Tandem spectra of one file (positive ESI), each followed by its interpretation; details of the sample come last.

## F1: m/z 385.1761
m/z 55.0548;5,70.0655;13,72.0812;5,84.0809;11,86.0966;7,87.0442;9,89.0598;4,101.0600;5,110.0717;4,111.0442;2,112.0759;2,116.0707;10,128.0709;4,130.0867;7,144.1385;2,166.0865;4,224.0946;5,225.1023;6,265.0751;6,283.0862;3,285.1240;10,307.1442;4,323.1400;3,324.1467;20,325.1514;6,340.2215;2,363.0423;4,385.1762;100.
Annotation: C21H25N2O5+; most likely C21H24N2O5 as [M+H]+. No structure assigned. Confidence 0.82. Retention 2.3 min.
Peak formulas, by exact mass: 55.0548 C4H7+; 70.0655 C4H8N+; 72.0812 C4H10N+; 84.0809 C5H10N+; 86.0966 C5H12N+; 87.0442 C4H7O2+; 101.0600 C5H9O2+; 111.0442 C6H7O2+; 112.0759 C6H10NO+; 116.0707 C5H10NO2+; 128.0709 C6H10NO2+; 130.0867 C6H12NO2+; 144.1385 C8H18NO+; 166.0865 C9H12NO2+; 224.0946 C14H12N2O+•; 225.1023 C14H13N2O+; 283.0862 C19H11N2O+; 285.1240 C16H17N2O3+; 307.1442 C19H19N2O2+ (C2H6O3 lost); 323.1400 C19H19N2O3+ (C2H6O2 lost); 324.1467 C19H20N2O3+•; 385.1762 precursor

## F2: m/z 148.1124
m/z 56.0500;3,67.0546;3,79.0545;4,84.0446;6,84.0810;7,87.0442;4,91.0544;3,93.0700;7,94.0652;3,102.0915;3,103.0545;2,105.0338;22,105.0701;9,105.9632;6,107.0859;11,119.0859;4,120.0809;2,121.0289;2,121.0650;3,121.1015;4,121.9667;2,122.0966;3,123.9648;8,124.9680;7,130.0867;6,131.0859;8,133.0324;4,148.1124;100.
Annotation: Ion formula probably C10H14N+. Confidence 0.86. Retention 2.7 min.
Peak formulas, by exact mass: 56.0500 C3H6N+ (C7H8 lost); 67.0546 C5H7+ (C5H7N lost); 79.0545 C6H7+ (C4H7N lost); 84.0810 C5H10N+ (C5H4 lost); 91.0544 C7H7+ (C3H7N lost); 93.0700 C7H9+ (C3H5N lost); 94.0652 C6H8N+ (C4H6 lost); 103.0545 C8H7+ (C2H7N lost); 105.0701 C8H9+ (C2H5N lost); 107.0859 C8H11+ (C2H3N lost); 119.0859 C9H11+ (CH3N lost); 120.0809 C8H10N+ (C2H4 lost); 121.1015 C9H13+ (HCN lost); 122.0966 C8H12N+ (C2H2 lost); 131.0859 C10H11+ (NH3 lost); 148.1124 precursor

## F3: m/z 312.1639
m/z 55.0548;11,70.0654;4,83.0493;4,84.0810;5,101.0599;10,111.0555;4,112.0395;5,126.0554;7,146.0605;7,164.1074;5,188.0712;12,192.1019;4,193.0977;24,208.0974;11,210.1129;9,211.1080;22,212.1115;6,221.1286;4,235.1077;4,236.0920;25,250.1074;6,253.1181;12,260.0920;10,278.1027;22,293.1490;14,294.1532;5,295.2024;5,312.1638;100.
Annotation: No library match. No confident formula. By mass alone: 164.1074 C10H14NO+, 126.0554 C6H8NO2+, 112.0395 C5H6NO2+, 111.0555 C5H7N2O+, 101.0599 C5H9O2+, 84.0810 C5H10N+, 83.0493 C5H7O+, 70.0654 C4H8N+, 55.0548 C4H7+. Possible markers: 84.0810 (lysine or pipecolate immonium), 70.0654 (proline immonium). Retention 2.4 min.

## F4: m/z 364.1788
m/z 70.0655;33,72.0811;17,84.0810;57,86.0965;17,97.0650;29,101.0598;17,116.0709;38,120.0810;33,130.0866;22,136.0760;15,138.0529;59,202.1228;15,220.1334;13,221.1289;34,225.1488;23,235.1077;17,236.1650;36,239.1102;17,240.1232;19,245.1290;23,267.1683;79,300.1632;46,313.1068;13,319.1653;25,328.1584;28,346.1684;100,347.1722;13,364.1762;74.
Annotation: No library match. Candidate ion formulas, none certain: C16H30NO6S+ (87% of fragment height). Top candidate: [M+H]+ of C16H29NO6S. If C16H30NO6S+: peaks explained: 346.1684 C16H28NO5S+, 328.1584 C16H26NO4S+, 300.1632 C15H26NO3S+, 240.1232 C12H18NO4+, 239.1102 C13H19O2S+, 236.1650 C14H22NO2+, 225.1488 C13H21O3+, 220.1334 C13H18NO2+, 202.1228 C13H16NO+, 136.0760 C8H10NO+, 130.0866 C6H12NO2+, 120.0810 C8H10N+, 116.0709 C5H10NO2+, 101.0598 C5H9O2+, 97.0650 C6H9O+, 86.0965 C5H12N+, 84.0810 C5H10N+, 72.0811 C4H10N+, 70.0655 C4H8N+. Mass differences fit H2O to 346.1684, 2 H2O to 328.1584, CH2O2 + H2O to 300.1632. Retention 2.4 min.

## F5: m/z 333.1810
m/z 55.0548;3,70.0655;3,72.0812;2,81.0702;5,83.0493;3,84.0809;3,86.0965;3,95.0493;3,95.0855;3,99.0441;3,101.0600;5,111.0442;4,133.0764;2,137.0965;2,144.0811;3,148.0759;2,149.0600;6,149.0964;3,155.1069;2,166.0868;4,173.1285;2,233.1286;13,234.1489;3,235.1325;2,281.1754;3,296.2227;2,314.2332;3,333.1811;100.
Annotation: Ion formula probably C18H25N2O4+. Confidence 0.57. Retention 2.7 min.
Peak formulas, by exact mass: 55.0548 C4H7+; 70.0655 C4H8N+; 72.0812 C4H10N+; 81.0702 C6H9+; 83.0493 C5H7O+; 84.0809 C5H10N+; 86.0965 C5H12N+; 95.0493 C6H7O+; 95.0855 C7H11+; 99.0441 C5H7O2+; 101.0600 C5H9O2+; 111.0442 C6H7O2+; 133.0764 C8H9N2+; 137.0965 C9H13O+; 144.0811 C10H10N+; 148.0759 C9H10NO+; 149.0600 C9H9O2+; 149.0964 C10H13O+; 155.1069 C9H15O2+; 166.0868 C9H12NO2+; 173.1285 C8H17N2O2+; 233.1286 C13H17N2O2+; 234.1489 C14H20NO2+ (C4H5NO2 lost); 333.1811 precursor

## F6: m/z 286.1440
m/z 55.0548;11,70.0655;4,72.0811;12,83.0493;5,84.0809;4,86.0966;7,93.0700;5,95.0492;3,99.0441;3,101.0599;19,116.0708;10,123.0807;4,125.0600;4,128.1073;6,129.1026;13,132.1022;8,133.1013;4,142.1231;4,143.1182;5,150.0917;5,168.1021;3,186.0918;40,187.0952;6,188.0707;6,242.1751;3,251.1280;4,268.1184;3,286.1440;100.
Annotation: C17H20NO3+; most likely C17H19NO3 as [M+H]+. No structure assigned. Confidence 0.80. Retention 2.3 min.
Peak formulas, by exact mass: 55.0548 C4H7+; 70.0655 C4H8N+; 72.0811 C4H10N+; 83.0493 C5H7O+; 84.0809 C5H10N+; 86.0966 C5H12N+; 93.0700 C7H9+; 95.0492 C6H7O+; 99.0441 C5H7O2+; 101.0599 C5H9O2+; 116.0708 C5H10NO2+; 123.0807 C8H11O+; 125.0600 C7H9O2+; 128.1073 C7H14NO+; 132.1022 C6H14NO2+; 133.1013 C10H13+; 150.0917 C9H12NO+; 168.1021 C9H14NO2+; 186.0918 C12H12NO+; 188.0707 C11H10NO2+ (C6H10O lost); 286.1440 precursor

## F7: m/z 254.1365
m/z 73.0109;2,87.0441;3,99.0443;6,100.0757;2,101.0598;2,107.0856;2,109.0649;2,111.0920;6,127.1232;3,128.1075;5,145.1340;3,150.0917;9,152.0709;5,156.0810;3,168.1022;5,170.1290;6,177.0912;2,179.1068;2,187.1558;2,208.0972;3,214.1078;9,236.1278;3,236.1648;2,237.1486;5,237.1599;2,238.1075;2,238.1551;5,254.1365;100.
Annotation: Ion formula C11H21NNaO4+; adduct and structure open. Another ion of the same compound would help confirm this. Retention 2.5 min.

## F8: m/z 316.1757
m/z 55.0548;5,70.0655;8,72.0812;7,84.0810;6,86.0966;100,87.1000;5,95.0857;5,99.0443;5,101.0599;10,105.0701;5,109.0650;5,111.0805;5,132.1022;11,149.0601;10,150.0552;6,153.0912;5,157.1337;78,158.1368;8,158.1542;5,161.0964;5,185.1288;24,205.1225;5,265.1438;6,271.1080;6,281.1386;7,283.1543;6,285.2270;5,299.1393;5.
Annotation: C15H26NO6+; most likely C15H25NO6 as [M+H]+. No structure assigned. This scan alone may not settle the call. Confidence 0.80. Retention 2.6 min.
Peak formulas, by exact mass: 55.0548 C4H7+; 70.0655 C4H8N+; 72.0812 C4H10N+; 84.0810 C5H10N+; 86.0966 C5H12N+; 95.0857 C7H11+; 99.0443 C5H7O2+; 101.0599 C5H9O2+; 105.0701 C8H9+; 109.0650 C7H9O+; 111.0805 C7H11O+; 132.1022 C6H14NO2+; 149.0601 C9H9O2+; 150.0552 C8H8NO2+; 153.0912 C9H13O2+; 158.1542 C9H20NO+; 161.0964 C11H13O+; 205.1225 C13H17O2+; 281.1386 C15H21O5+ (H2O + NH3 lost)

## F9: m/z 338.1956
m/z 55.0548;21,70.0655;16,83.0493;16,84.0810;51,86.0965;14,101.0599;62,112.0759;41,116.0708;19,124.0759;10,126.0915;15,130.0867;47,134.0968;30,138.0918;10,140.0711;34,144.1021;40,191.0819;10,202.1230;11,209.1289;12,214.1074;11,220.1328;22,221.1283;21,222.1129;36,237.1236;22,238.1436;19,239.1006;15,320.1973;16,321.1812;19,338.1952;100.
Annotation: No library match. Candidate ion formulas, none certain: C18H28NO5+ (79% of fragment height). By mass alone: 144.1021 C7H14NO2+, 140.0711 C7H10NO2+, 138.0918 C8H12NO+, 134.0968 C9H12N+, 130.0867 C6H12NO2+, 126.0915 C7H12NO+, 124.0759 C7H10NO+, 116.0708 C5H10NO2+, 112.0759 C6H10NO+, 101.0599 C5H9O2+, 86.0965 C5H12N+, 84.0810 C5H10N+, 83.0493 C5H7O+, 70.0655 C4H8N+, 55.0548 C4H7+. Possible markers: 86.0965 (leucine or isoleucine immonium), 84.0810 (lysine or pipecolate immonium), 70.0655 (proline immonium). Retention 2.5 min.

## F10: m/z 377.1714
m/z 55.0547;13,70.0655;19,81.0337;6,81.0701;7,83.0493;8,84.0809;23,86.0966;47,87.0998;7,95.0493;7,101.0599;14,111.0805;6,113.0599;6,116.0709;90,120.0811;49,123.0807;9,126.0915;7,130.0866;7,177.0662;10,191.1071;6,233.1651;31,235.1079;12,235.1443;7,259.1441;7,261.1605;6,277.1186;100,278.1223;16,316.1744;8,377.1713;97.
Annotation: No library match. Candidate ion formulas, none certain: C19H25N2O6+ (89% of fragment height). Top candidate: [M+H]+ of C19H24N2O6. If C19H25N2O6+: fragment formulas: 277.1186 C14H17N2O4+, 261.1605 C15H21N2O2+, 259.1441 C15H19N2O2+, 235.1443 C13H19N2O2+, 235.1079 C12H15N2O3+, 233.1651 C14H21N2O+, 191.1071 C12H15O2+, 177.0662 C9H9N2O2+, 130.0866 C6H12NO2+, 126.0915 C7H12NO+, 123.0807 C8H11O+, 120.0811 C8H10N+, 116.0709 C5H10NO2+, 113.0599 C6H9O2+, 111.0805 C7H11O+, 101.0599 C5H9O2+, 95.0493 C6H7O+, 86.0966 C5H12N+, 84.0809 C5H10N+, 83.0493 C5H7O+, 81.0701 C6H9+, 81.0337 C5H5O+, 70.0655 C4H8N+, 55.0547 C4H7+. Retention 2.6 min.

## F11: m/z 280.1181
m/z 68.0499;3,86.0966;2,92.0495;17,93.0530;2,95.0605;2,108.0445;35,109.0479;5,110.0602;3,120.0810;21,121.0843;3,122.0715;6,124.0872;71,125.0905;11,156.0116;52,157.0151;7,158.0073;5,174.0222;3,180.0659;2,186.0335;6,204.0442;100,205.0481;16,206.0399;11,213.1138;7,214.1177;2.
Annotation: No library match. No confident formula. By mass alone: 124.0872 C6H10N3+, 122.0715 C6H8N3+, 120.0810 C8H10N+, 108.0445 C6H6NO+, 92.0495 C6H6N+. Possible markers: 120.0810 (phenylalanine immonium). Retention 2.4 min.

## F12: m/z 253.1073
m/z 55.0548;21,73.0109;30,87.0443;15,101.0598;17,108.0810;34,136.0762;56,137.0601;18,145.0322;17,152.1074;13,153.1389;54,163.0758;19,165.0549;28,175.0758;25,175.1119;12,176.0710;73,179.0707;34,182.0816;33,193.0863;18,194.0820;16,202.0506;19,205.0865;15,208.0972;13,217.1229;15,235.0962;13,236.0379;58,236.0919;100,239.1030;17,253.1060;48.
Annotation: Ion formula C13H17O5+; adduct and structure open. Another ion of the same compound would help confirm this. Retention 2.6 min.

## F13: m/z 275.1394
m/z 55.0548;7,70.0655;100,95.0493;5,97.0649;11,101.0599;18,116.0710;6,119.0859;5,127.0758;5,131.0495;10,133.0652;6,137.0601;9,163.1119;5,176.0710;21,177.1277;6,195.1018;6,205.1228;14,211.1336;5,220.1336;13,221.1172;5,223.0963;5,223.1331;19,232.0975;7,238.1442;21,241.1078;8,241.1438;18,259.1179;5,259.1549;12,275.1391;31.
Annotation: C15H19N2O3+; most likely C15H18N2O3 as [M+H]+. No structure assigned. This scan alone may not settle the call. Confidence 0.81. Retention 2.4 min.
Peak formulas, by exact mass: 55.0548 C4H7+; 70.0655 C4H8N+; 95.0493 C6H7O+; 97.0649 C6H9O+; 101.0599 C5H9O2+; 116.0710 C5H10NO2+; 119.0859 C9H11+; 127.0758 C7H11O2+; 131.0495 C9H7O+; 133.0652 C9H9O+; 137.0601 C8H9O2+; 163.1119 C11H15O+; 176.0710 C10H10NO2+ (C5H9NO lost); 177.1277 C12H17O+ (C3H2N2O2 lost); 195.1018 C11H15O3+ (C4H4N2 lost); 205.1228 C13H17O2+ (C2H2N2O lost); 220.1336 C13H18NO2+ (C2HNO lost); 221.1172 C13H17O3+ (C2H2N2 lost); 232.0975 C13H14NO3+ (C2H5N lost); 275.1391 precursor

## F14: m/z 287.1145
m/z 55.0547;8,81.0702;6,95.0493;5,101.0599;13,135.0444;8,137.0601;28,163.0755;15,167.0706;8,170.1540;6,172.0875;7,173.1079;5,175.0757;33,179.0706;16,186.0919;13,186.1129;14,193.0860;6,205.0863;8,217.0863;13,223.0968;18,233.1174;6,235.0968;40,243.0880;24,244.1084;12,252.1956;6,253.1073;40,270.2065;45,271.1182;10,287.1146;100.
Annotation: Ion formula probably C14H15N4O3+. This scan alone may not settle the call. Confidence 0.73. Retention 2.6 min.
Peak formulas, by exact mass: 55.0547 C4H7+; 81.0702 C6H9+; 95.0493 C6H7O+; 101.0599 C5H9O2+; 135.0444 C8H7O2+; 137.0601 C8H9O2+; 163.0755 C10H11O2+; 167.0706 C9H11O3+; 172.0875 C10H10N3+; 173.1079 C11H13N2+; 175.0757 C11H11O2+; 179.0706 C10H11O3+; 186.0919 C12H12NO+; 193.0860 C11H13O3+ (C3H2N4 lost); 205.0863 C12H13O3+ (C2H2N4 lost); 243.0880 C12H11N4O2+ (C2H4O lost); 244.1084 C13H14N3O2+ (HNCO lost); 287.1146 precursor

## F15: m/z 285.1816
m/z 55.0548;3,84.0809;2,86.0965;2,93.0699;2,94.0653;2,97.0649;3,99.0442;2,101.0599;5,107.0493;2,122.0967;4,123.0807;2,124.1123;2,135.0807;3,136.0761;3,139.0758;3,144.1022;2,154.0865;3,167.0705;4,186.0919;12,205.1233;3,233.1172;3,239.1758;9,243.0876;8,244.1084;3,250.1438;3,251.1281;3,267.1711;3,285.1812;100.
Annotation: Ion formula probably C14H25N2O4+. Confidence 0.50. Retention 2.6 min.
Peak formulas, by exact mass: 55.0548 C4H7+; 84.0809 C5H10N+; 86.0965 C5H12N+; 93.0699 C7H9+; 94.0653 C6H8N+; 97.0649 C6H9O+; 99.0442 C5H7O2+; 101.0599 C5H9O2+; 107.0493 C7H7O+; 122.0967 C8H12N+; 123.0807 C8H11O+; 124.1123 C8H14N+; 135.0807 C9H11O+; 136.0761 C8H10NO+; 139.0758 C8H11O2+; 144.1022 C7H14NO2+; 154.0865 C8H12NO2+; 167.0705 C9H11O3+; 186.0919 C12H12NO+ (C2H13NO3 lost); 205.1233 C13H17O2+ (CH8N2O2 lost); 239.1758 C13H23N2O2+ (CH2O2 lost); 250.1438 C14H20NO3+ (H2O + NH3 lost); 267.1711 C14H23N2O3+ (H2O lost); 285.1812 precursor

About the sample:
Species: Homo sapiens
Instrument: Q Exactive
Study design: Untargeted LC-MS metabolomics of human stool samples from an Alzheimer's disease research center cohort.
Material: stool
Data set: U19 Stanford ADRC Samples
